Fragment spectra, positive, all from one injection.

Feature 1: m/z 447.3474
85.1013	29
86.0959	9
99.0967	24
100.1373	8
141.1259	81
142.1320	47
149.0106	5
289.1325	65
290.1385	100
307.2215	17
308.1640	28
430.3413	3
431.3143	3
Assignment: Best ion formula, uncertain: C28H47O4+. Some main peaks are unassigned, so the spectrum may be mixed. RT = 1365 s

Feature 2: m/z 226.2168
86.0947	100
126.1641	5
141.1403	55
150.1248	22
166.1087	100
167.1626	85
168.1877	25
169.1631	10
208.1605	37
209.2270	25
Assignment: Best ion formula, uncertain: C14H28NO+. This scan alone may not settle the call. RT = 1365 s

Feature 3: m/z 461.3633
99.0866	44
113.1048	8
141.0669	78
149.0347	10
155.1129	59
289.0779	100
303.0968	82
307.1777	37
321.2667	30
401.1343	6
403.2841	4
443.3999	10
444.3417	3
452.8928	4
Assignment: Composition C29H49O4+; not identified further. This scan alone may not settle the call. Some main peaks are unassigned, so the spectrum may be mixed. RT = 1367 s

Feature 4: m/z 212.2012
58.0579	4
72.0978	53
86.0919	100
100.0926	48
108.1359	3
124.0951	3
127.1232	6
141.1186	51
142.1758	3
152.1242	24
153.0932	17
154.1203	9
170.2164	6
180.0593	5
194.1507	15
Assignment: Best ion formula, uncertain: C13H26NO+. Some main peaks are unassigned, so the spectrum may be mixed. RT = 1372 s

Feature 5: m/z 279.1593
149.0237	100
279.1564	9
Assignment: Likely formula C16H22O4 ([M+H]+, ion C16H23O4+). Confidence 0.82. RT = 1373 s.
Candidates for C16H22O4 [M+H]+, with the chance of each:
- 30% Dibutyl phthalate, CCCCOC(=O)c1ccccc1C(=O)OCCCC
- 7% Octyl hydrogen phthalate, CCCCCCCCOC(=O)c1ccccc1C(=O)O
- 6% Diisobutyl phthalate, CC(C)COC(=O)c1ccccc1C(=O)OCC(C)C
- 57% not listed
Fragment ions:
- 149.0237: C8H5O3+ (C8H18O lost)

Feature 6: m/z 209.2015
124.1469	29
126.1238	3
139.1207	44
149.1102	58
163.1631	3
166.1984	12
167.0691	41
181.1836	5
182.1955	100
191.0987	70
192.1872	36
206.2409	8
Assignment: Composition C13H25N2+; not identified further. This scan alone may not settle the call. RT = 1375 s

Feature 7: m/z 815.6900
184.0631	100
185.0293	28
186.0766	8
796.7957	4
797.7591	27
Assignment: Best ion formula, uncertain: C47H94N2O6P+. The selected precursor is its M+2 isotope peak. Confidence 0.56. RT = 1380 s

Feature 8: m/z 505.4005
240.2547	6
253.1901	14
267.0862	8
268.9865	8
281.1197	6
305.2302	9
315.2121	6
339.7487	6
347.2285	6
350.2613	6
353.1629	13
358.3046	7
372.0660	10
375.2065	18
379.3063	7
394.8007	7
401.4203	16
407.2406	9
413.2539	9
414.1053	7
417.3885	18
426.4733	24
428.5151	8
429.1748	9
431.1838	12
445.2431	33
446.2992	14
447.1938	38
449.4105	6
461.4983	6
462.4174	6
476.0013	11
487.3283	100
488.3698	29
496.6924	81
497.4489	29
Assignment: Best ion formula, uncertain: C30H53N2O4+. This scan alone may not settle the call. RT = 1386 s

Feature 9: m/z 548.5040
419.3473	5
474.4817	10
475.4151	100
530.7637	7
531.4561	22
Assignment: [M+NH4]+ of C35H62O3; probably Irganox 1076, CCCCCCCCCCCCCCCCCCOC(=O)CCc1cc(C(C)(C)C)c(O)c(C(C)(C)C)c1 or a near isomer. This scan alone may not settle the call. Confidence 0.78. RT = 1389 s.
Candidates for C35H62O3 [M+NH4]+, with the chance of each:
- 78% Irganox 1076, CCCCCCCCCCCCCCCCCCOC(=O)CCc1cc(C(C)(C)C)c(O)c(C(C)(C)C)c1
- 22% not listed
Fragment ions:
- 475.4151: C31H55O3+ (C4H11N lost)

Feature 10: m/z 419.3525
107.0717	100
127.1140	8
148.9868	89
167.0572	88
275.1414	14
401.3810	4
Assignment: Best ion formula, uncertain: C27H47O3+. This scan alone may not settle the call. Some main peaks are unassigned, so the spectrum may be mixed. RT = 1394 s

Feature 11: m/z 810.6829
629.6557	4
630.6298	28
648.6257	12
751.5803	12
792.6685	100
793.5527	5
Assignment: Best ion formula, uncertain: C48H92NO8+. This scan alone may not settle the call. RT = 1397 s

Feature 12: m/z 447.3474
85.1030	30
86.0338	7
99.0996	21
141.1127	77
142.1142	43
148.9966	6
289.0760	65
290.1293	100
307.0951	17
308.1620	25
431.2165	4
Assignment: Best ion formula, uncertain: C28H47O4+. Some main peaks are unassigned, so the spectrum may be mixed. RT = 1403 s

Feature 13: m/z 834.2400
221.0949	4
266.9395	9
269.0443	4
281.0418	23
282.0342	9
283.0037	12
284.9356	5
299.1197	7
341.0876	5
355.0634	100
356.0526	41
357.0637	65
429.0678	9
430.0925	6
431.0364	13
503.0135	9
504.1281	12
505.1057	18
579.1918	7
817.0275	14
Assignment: Reads as siloxane background ion. This scan alone may not settle the call. Confidence 0.93. RT = 1406 s

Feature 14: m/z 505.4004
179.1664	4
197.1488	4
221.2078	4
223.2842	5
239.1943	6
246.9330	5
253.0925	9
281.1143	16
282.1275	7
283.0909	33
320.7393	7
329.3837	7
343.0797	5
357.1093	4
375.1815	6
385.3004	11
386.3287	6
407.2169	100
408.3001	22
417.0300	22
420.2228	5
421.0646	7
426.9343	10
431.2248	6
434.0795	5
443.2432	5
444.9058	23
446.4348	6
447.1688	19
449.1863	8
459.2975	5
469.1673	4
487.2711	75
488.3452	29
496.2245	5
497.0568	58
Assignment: Best ion formula, uncertain: C30H53N2O4+. This scan alone may not settle the call. RT = 1406 s

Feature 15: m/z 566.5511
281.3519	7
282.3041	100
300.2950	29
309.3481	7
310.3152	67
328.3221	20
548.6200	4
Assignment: Best ion formula, uncertain: C36H72NO3+. This scan alone may not settle the call. Some main peaks are unassigned, so the spectrum may be mixed. RT = 1407 s

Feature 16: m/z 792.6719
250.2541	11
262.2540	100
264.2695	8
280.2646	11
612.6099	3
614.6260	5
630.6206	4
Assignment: Tentatively the lipid HexCer 42:2;O2 (C48H91NO8, [M+H-H2O]+). Confidence 0.61. RT = 1410 s.
Fragment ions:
- 250.2541: C17H32N+
- 262.2540: C18H32N+
- 264.2695: C18H34N+
- 280.2646: C18H34NO+
- 614.6260: C42H80NO+ (C6H10O6 lost)

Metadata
MS platform: LTQ Velos ETD
Study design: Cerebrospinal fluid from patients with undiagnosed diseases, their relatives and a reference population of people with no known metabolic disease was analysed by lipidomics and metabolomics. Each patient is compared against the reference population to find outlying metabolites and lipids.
Method: LC-MS/MS lipidomics, positive mode
Run type: pooled QC
Data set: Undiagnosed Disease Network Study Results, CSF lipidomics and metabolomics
